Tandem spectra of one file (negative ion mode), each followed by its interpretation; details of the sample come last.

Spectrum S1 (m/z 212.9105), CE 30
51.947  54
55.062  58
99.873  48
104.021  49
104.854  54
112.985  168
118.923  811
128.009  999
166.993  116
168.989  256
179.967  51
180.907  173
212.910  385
Reads as inorganic or metal-containing ion. The spectrum may be mixed. Eluted at 20 s.

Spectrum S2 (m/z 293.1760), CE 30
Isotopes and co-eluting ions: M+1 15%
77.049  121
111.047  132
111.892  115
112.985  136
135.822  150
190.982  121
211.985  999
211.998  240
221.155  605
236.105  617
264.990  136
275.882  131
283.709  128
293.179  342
Tentative composition C17H25O4-. Much of the strong signal is not assigned to this ion. Eluted at 44 s.

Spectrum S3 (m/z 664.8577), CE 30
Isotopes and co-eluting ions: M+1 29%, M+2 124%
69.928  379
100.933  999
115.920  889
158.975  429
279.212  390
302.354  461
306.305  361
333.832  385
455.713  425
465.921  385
Reads as inorganic or metal-containing ion. Eluted at 44 s.

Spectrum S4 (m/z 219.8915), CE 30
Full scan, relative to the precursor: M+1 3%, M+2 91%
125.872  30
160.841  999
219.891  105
Reads as inorganic or metal-containing ion. Eluted at 48 s.

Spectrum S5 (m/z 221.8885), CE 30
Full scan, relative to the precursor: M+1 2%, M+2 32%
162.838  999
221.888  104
Reads as inorganic or metal-containing ion. Eluted at 48 s.

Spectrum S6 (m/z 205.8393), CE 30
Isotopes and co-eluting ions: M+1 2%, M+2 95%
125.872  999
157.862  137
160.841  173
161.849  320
Reads as inorganic or metal-containing ion. Eluted at 48 s.

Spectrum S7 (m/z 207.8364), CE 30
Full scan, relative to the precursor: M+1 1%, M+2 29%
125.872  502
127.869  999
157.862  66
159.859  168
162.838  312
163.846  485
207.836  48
Reads as inorganic or metal-containing ion. Eluted at 48 s.

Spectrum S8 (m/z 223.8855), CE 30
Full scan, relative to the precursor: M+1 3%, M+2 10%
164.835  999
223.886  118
Reads as inorganic or metal-containing ion. This scan alone may not settle the call. Eluted at 48 s.

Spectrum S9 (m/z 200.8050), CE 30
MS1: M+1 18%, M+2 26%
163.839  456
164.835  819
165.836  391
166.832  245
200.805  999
Reads as inorganic or metal-containing ion. Eluted at 48 s.

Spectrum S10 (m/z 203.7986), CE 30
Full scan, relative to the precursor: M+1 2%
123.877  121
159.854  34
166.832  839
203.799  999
Reads as inorganic or metal-containing ion. Eluted at 48 s.

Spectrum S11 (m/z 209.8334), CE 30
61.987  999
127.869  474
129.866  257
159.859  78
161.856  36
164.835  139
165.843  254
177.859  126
Reads as inorganic or metal-containing ion. The spectrum may be mixed. Eluted at 49 s.

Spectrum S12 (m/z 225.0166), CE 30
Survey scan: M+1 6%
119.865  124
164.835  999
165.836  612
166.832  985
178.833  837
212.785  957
Reads as inorganic or metal-containing ion. Eluted at 49 s.

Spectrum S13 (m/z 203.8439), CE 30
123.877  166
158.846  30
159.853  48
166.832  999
Reads as inorganic or metal-containing ion. The spectrum may be mixed. Eluted at 49 s.

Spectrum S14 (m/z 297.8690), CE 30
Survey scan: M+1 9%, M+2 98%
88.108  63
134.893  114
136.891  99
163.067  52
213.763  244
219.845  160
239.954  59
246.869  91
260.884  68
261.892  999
Reads as inorganic or metal-containing ion. Eluted at 49 s.

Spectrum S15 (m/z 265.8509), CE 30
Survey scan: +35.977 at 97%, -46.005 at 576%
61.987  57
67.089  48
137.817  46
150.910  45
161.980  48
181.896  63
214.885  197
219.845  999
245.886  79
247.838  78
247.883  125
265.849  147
Reads as inorganic or metal-containing ion. Eluted at 51 s.

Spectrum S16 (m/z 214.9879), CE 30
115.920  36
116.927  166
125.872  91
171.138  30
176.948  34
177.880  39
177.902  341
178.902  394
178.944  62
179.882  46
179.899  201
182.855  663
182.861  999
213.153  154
Reads as inorganic or metal-containing ion. The spectrum may be mixed. Eluted at 51 s.

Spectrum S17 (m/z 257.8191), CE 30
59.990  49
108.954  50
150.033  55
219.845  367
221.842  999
Reads as inorganic or metal-containing ion. The spectrum may be mixed. Eluted at 61 s.

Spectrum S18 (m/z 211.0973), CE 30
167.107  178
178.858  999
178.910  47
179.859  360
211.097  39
The ion is C11H15O4-. This scan alone may not settle the call. Much of the strong signal is not assigned to this ion. The spectrum may be mixed. Eluted at 63 s.

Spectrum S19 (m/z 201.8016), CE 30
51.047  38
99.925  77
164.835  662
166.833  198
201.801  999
Reads as inorganic or metal-containing ion. Eluted at 63 s.

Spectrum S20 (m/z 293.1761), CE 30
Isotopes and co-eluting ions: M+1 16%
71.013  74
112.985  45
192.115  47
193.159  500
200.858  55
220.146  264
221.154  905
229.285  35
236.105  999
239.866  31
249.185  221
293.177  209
Likely CC(C)(C)C1=CC(O)(CCC(=O)O)C=C(C(C)(C)C)C1=O or a close isomer (C17H26O4, [M-H]-). Class: Prenol lipids. Eluted at 65 s.
Candidates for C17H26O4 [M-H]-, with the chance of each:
- CC(C)(C)C1=CC(O)(CCC(=O)O)C=C(C(C)(C)C)C1=O: 44%
- other: 56%
Peak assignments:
- 71.013 C3H3O2-
- 193.159 C13H21O- (C4H4O3 lost)
- 220.146 C14H20O2-•
- 221.154 C14H21O2- (C3H4O2 lost)
- 236.105 C13H16O4-•
- 249.185 C16H25O2- (CO2 lost)
- 293.177 C17H25O4- precursor

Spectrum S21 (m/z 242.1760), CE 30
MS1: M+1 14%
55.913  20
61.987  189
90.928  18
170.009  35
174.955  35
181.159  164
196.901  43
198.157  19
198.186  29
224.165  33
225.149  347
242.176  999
Tentative composition C13H24NO3-. This spectrum alone may not be enough to confirm it. Eluted at 65 s.
Peak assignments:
- 181.159 C12H21O- (CH3NO2 lost)
- 198.186 C12H24NO- (CO2 lost)
- 224.165 C13H22NO2- (H2O lost)
- 225.149 C13H21O3- (NH3 lost)
- 242.176 C13H24NO3- precursor

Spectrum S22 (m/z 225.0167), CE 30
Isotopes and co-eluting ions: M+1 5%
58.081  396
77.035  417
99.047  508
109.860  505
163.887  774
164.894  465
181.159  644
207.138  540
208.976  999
Reads as inorganic or metal-containing ion. This scan alone may not settle the call. Eluted at 69 s.

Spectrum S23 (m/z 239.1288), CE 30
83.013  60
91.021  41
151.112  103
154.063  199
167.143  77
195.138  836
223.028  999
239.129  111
C13H19O4-; most likely C13H20O4 as [M-H]-. No structure assigned. The spectrum may be mixed. Eluted at 72 s.
Candidates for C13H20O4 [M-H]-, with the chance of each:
- CC(C)CC(=O)C1=C(O)C(CC(C)C)OC1=O: 20%
- other: 80%
Peak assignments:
- 83.013 C4H3O2- (C9H16O2 lost)
- 151.112 C10H15O- (C3H4O3 lost)
- 154.063 C8H10O3-•
- 167.143 C11H19O- (C2O3 lost)
- 195.138 C12H19O2- (CO2 lost)
- 239.129 C13H19O4- precursor

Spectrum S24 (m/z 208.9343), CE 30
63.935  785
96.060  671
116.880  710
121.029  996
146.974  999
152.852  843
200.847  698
Reads as inorganic or metal-containing ion. Eluted at 82 s.

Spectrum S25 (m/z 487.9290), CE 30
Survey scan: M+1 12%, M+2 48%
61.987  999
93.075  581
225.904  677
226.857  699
Reads as inorganic or metal-containing ion. Eluted at 82 s.

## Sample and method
MS platform: Thermo Q Exactive HF-X Orbitrap
Run type: pooled QC
Method: reversed phase C30, polarity switching
Sample: material: Blood (plasma); sec fraction: QC Pool; chromatography: Reversed phase; Thermo Accucore C30 (150 x 2.1 mm, 2.6 µm)
Project: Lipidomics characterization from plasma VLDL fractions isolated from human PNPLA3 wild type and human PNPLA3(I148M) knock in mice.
